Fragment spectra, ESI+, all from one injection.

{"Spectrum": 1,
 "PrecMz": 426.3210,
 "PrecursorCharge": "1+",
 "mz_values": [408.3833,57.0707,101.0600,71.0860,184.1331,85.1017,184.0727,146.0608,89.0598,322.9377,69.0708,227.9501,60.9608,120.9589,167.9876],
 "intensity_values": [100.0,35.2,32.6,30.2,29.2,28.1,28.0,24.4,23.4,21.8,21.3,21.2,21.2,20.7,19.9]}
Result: Tentative composition C24H44NO5+. This scan alone may not settle the call. Estimated probability 0.73. tR 575 s.
Peak assignments: 57.0707 = C4H9+; 69.0708 = C5H9+; 71.0860 = C5H11+; 85.1017 = C6H13+; 101.0600 = C5H9O2+; 146.0608 = C9H8NO+; 184.1331 = C10H18NO2+
Ranked candidates for C24H40O5 [M+NH4]+: Muricholic acid, CC(CCC(=O)O)C1CCC2C3C(O)C(O)C4CC(O)CCC4(C)C3CCC12C (21%); something else (79%)

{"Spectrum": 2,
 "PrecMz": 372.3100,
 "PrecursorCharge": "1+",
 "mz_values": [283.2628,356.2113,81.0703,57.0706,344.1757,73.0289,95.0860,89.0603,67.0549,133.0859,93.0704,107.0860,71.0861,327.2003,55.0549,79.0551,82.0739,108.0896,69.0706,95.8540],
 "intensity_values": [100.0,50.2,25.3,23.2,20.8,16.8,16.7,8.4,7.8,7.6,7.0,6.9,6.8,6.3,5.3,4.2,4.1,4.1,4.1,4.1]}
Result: Tentative composition C21H42NO4+. Estimated probability 0.63. tR 586 s.
Peak assignments: 55.0549 = C4H7+; 57.0706 = C4H9+; 67.0549 = C5H7+; 69.0706 = C5H9+; 71.0861 = C5H11+; 73.0289 = C3H5O2+; 79.0551 = C6H7+; 81.0703 = C6H9+; 93.0704 = C7H9+; 95.0860 = C7H11+; 107.0860 = C8H11+; 283.2628 = C18H35O2+ (loss of C3H7NO2)

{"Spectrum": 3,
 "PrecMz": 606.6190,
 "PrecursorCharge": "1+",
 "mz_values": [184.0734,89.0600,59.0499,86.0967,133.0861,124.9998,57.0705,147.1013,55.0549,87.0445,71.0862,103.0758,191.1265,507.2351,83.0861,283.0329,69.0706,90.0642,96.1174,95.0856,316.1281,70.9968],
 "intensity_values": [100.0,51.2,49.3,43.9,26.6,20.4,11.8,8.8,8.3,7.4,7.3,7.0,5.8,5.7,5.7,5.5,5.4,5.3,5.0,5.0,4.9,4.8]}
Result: Fragments with one fitting formula: 89.0600 C4H9O2+, 87.0445 C4H7O2+, 86.0967 C5H12N+, 83.0861 C6H11+, 71.0862 C5H11+, 69.0706 C5H9+, 59.0499 C3H7O+, 57.0705 C4H9+, 55.0549 C4H7+. tR 553 s.

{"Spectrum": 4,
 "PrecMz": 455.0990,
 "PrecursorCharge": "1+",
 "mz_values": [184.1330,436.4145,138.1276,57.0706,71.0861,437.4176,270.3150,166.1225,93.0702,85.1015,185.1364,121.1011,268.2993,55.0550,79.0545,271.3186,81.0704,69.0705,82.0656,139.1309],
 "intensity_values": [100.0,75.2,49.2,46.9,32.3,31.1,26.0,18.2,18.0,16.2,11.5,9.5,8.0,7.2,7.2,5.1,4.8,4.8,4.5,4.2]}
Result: Fragments with one fitting formula: 93.0702 C7H9+, 85.1015 C6H13+, 79.0545 C6H7+, 71.0861 C5H11+, 57.0706 C4H9+, 55.0550 C4H7+. tR 562 s.

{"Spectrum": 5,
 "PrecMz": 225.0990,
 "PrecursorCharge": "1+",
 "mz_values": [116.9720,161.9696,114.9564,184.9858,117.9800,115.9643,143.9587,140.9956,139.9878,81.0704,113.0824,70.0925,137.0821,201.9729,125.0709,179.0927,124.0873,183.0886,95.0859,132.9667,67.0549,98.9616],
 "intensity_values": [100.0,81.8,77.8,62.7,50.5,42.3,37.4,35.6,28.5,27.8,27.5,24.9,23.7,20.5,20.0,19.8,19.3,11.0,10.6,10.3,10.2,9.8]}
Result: Reads as inorganic or metal-containing ion. This scan alone may not settle the call. Estimated probability 0.78. tR 580 s.

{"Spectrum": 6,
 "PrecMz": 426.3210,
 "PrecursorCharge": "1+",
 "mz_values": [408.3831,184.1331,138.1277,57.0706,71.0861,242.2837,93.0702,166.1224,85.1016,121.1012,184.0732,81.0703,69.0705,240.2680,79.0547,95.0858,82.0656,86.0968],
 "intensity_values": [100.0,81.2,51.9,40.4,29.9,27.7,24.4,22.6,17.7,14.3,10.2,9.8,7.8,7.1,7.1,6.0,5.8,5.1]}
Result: The ion is C24H44NO5+. This scan alone may not settle the call. Estimated probability 0.96. tR 531 s.
Peak assignments: 57.0706 = C4H9+; 69.0705 = C5H9+; 71.0861 = C5H11+; 79.0547 = C6H7+; 81.0703 = C6H9+; 82.0656 = C5H8N+; 85.1016 = C6H13+; 86.0968 = C5H12N+; 93.0702 = C7H9+; 95.0858 = C7H11+; 121.1012 = C9H13+; 138.1277 = C9H16N+; 166.1224 = C10H16NO+; 184.1331 = C10H18NO2+; 240.2680 = C16H34N+; 242.2837 = C16H36N+

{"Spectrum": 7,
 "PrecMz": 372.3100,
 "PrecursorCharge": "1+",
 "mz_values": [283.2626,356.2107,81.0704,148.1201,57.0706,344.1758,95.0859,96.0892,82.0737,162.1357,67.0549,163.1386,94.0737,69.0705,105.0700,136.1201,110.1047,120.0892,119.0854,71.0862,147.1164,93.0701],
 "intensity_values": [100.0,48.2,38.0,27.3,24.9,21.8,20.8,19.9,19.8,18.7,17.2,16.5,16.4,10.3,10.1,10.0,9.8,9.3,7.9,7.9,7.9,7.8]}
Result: Tentative composition C21H42NO4+. Estimated probability 0.79. tR 630 s.
Peak assignments: 57.0706 = C4H9+; 67.0549 = C5H7+; 69.0705 = C5H9+; 71.0862 = C5H11+; 81.0704 = C6H9+; 93.0701 = C7H9+; 95.0859 = C7H11+; 105.0700 = C8H9+; 119.0854 = C9H11+; 147.1164 = C11H15+; 283.2626 = C18H35O2+ (loss of C3H7NO2)

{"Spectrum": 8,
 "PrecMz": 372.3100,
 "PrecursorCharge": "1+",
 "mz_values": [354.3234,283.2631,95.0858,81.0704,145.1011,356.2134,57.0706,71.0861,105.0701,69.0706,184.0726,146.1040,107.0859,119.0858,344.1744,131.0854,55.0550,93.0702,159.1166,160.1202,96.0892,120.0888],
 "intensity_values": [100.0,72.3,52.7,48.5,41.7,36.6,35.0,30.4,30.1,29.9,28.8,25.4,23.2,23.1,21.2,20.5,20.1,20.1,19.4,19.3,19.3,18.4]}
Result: Tentative composition C21H42NO4+. Estimated probability 0.78. tR 556 s.
Peak assignments: 55.0550 = C4H7+; 57.0706 = C4H9+; 69.0706 = C5H9+; 71.0861 = C5H11+; 81.0704 = C6H9+; 93.0702 = C7H9+; 95.0858 = C7H11+; 105.0701 = C8H9+; 107.0859 = C8H11+; 119.0858 = C9H11+; 131.0854 = C10H11+; 145.1011 = C11H13+; 159.1166 = C12H15+; 283.2631 = C18H35O2+ (loss of C3H7NO2)

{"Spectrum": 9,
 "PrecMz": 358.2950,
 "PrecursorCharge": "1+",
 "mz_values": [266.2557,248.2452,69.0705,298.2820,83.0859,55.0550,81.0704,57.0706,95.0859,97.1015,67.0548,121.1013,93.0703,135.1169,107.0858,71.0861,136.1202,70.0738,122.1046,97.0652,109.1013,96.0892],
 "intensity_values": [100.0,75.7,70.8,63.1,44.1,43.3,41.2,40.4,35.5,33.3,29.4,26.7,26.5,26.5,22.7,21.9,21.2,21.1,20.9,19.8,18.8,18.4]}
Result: The ion is C20H40NO4+. This scan alone may not settle the call. Estimated probability 0.92. tR 543 s.
Peak assignments: 55.0550 = C4H7+; 57.0706 = C4H9+; 67.0548 = C5H7+; 69.0705 = C5H9+; 71.0861 = C5H11+; 81.0704 = C6H9+; 83.0859 = C6H11+; 93.0703 = C7H9+; 95.0859 = C7H11+; 97.0652 = C6H9O+; 97.1015 = C7H13+; 107.0858 = C8H11+; 109.1013 = C8H13+; 121.1013 = C9H13+; 135.1169 = C10H15+

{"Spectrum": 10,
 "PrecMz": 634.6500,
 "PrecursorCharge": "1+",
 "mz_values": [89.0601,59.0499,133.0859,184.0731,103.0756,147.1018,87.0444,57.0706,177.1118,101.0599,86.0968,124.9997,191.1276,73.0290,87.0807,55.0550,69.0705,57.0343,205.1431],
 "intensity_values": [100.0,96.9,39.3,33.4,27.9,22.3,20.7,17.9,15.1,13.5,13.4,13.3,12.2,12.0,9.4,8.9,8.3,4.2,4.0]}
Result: Fragments with one fitting formula: 89.0601 C4H9O2+, 87.0444 C4H7O2+, 86.0968 C5H12N+, 73.0290 C3H5O2+, 69.0705 C5H9+, 59.0499 C3H7O+, 57.0706 C4H9+, 55.0550 C4H7+. tR 572 s.

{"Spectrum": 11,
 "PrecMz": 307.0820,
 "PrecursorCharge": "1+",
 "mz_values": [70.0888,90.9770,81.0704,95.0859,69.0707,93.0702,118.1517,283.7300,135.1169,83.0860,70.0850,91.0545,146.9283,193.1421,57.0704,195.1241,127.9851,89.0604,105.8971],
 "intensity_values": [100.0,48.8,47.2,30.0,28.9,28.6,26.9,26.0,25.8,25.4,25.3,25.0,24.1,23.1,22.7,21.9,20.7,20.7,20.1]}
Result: Tentative composition C16H11N4O3+. This spectrum alone may not be enough to confirm it. tR 627 s.

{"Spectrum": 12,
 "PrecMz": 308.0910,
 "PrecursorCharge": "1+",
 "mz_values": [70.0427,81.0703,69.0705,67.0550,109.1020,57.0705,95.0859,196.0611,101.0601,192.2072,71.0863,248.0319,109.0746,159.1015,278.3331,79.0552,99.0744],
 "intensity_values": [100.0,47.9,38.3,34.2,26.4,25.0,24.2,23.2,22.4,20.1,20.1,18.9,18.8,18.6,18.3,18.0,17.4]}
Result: Tentative composition C18H14NO4+. This scan alone may not settle the call. tR 553 s.

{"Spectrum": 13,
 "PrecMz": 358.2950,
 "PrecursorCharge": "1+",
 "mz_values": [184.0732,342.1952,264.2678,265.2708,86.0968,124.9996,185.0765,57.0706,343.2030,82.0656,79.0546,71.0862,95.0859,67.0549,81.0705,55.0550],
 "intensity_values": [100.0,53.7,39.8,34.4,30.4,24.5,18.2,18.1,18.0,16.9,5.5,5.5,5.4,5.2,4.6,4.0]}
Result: Fragments with one fitting formula: 95.0859 C7H11+, 86.0968 C5H12N+, 82.0656 C5H8N+, 79.0546 C6H7+, 71.0862 C5H11+, 67.0549 C5H7+, 57.0706 C4H9+. tR 578 s.

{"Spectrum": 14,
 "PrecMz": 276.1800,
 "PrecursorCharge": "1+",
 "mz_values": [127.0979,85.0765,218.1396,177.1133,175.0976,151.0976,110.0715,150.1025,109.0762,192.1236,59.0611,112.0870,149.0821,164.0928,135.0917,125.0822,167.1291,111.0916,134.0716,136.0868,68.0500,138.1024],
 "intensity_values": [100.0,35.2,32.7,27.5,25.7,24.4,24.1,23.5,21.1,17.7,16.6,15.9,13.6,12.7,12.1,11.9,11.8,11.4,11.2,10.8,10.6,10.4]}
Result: Tentative composition C13H26NO5+. This spectrum alone may not be enough to confirm it. tR 603 s.

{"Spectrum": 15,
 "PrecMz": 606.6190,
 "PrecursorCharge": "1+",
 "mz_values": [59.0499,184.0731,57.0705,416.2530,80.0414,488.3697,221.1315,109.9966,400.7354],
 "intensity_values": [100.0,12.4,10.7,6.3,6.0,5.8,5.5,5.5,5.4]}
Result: Tentative composition C40H80NO2+. Estimated probability 0.58. tR 594 s.
Peak assignments: 57.0705 = C4H9+; 59.0499 = C3H7O+

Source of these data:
Sample origin: Papio
MS platform: Q Exactive
Preparation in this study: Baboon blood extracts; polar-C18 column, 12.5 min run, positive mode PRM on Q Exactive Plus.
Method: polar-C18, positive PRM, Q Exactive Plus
Material: blood
Dataset: Massive UTEP BB Pos PRM 04192019
